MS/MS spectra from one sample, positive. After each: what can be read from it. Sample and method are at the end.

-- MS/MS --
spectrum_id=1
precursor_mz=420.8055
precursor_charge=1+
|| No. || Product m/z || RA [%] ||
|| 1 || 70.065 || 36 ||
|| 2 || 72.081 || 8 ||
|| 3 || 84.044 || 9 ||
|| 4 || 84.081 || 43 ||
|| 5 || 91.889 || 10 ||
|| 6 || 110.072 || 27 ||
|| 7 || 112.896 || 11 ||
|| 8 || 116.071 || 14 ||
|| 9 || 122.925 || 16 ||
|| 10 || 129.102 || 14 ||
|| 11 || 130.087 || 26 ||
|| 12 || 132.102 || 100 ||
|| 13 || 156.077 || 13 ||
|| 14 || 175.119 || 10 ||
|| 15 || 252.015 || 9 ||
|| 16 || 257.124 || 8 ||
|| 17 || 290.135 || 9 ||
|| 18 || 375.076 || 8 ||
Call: Fragments with one fitting formula: 156.077 C6H10N3O2+, 132.102 C6H14NO2+, 130.087 C6H12NO2+, 129.102 C6H13N2O+, 116.071 C5H10NO2+, 110.072 C5H8N3+, 84.081 C5H10N+, 84.044 C4H6NO+, 72.081 C4H10N+, 70.065 C4H8N+. Commonly read as 110.072 (histidine immonium), 84.081 (lysine or pipecolate immonium), 70.065 (proline immonium), though other structures fit. RT 15 s.

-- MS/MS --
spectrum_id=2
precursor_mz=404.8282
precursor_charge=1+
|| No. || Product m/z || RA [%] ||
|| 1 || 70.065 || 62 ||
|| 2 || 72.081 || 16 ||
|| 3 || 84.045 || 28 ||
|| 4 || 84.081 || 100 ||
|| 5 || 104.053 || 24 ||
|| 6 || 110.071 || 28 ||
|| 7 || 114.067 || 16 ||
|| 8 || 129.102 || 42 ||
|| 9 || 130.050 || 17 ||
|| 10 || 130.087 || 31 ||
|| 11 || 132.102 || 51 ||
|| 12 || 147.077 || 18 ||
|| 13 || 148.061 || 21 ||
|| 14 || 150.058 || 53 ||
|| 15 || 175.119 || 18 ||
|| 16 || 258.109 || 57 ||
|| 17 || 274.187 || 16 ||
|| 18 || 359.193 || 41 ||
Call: Fragments with one fitting formula: 148.061 C5H10NO4+, 147.077 C5H11N2O3+, 132.102 C6H14NO2+, 130.087 C6H12NO2+, 130.050 C5H8NO3+, 129.102 C6H13N2O+, 114.067 C4H8N3O+, 110.071 C5H8N3+, 84.081 C5H10N+, 84.045 C4H6NO+, 72.081 C4H10N+, 70.065 C4H8N+. Commonly read as 110.071 (histidine immonium), 84.081 (lysine or pipecolate immonium), 84.045 (glutamate or glutamine fragment), though other structures fit. RT 15 s.

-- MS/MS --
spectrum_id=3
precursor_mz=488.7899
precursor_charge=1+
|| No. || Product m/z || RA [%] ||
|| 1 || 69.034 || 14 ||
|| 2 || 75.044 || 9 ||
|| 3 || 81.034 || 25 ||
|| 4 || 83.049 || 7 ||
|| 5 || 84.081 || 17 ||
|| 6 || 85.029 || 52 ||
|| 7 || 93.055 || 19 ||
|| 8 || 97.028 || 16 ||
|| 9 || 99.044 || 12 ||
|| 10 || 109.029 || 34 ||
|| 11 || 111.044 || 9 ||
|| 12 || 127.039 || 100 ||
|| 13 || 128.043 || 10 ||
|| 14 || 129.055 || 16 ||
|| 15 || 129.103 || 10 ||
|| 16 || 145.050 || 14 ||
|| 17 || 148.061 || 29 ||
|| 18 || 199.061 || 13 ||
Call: Fragments with one fitting formula: 148.061 C5H10NO4+, 145.050 C6H9O4+, 129.103 C6H13N2O+, 129.055 C6H9O3+, 127.039 C6H7O3+, 111.044 C6H7O2+, 109.029 C6H5O2+, 99.044 C5H7O2+, 97.028 C5H5O2+, 93.055 C3H9O3+, 85.029 C4H5O2+, 84.081 C5H10N+, 83.049 C5H7O+, 81.034 C5H5O+, 75.044 C3H7O2+, 69.034 C4H5O+. Commonly read as 84.081 (lysine or pipecolate immonium), though other structures fit. RT 16 s.

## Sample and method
Species: Homo sapiens
MS platform: Q Exactive
Study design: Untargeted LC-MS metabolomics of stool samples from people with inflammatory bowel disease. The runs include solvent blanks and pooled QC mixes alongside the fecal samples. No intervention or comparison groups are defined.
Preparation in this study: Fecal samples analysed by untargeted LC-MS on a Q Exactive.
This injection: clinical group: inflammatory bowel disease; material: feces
Title: IBD Stool Samples Metabolomics
